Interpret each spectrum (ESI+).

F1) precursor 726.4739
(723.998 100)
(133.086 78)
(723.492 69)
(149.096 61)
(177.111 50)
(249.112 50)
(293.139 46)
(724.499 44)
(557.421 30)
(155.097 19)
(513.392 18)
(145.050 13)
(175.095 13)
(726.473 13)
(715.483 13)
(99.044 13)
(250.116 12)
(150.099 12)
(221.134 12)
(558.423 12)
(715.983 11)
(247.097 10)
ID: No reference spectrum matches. No confident formula. Low-mass fragments fit 149.096 C10H13O+, 133.086 C6H13O3+, 99.044 C5H7O2+. Often a marker: 133.086 (polyethylene glycol unit); isomers are possible. tR 757 s.

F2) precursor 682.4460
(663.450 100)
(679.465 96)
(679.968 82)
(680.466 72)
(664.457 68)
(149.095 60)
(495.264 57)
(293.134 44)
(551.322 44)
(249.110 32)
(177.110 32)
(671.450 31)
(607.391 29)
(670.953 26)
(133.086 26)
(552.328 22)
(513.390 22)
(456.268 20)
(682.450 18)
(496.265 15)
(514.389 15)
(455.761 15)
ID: Tentative composition C44H60NO5+. This spectrum alone may not be enough to confirm it. Some main peaks are unassigned, so the spectrum may be mixed. tR 760 s.

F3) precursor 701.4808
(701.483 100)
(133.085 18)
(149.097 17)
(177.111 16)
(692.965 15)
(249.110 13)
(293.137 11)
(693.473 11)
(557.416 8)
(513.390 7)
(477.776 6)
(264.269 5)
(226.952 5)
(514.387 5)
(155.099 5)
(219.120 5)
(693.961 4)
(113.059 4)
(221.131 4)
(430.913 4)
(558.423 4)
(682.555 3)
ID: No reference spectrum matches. No confident formula. Low-mass fragments fit 149.097 C10H13O+. tR 758 s.

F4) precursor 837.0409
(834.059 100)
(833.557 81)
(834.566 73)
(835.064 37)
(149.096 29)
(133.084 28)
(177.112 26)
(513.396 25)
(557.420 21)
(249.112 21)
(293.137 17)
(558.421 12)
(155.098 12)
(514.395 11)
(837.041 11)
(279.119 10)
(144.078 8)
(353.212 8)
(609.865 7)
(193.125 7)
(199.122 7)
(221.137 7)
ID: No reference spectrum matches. No confident formula. tR 751 s.

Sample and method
Source: Homo sapiens
Acquired on: maXis
Study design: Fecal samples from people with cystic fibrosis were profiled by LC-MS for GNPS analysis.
Material: feces
Clinical group: cystic fibrosis
Data set: CF Fecal study
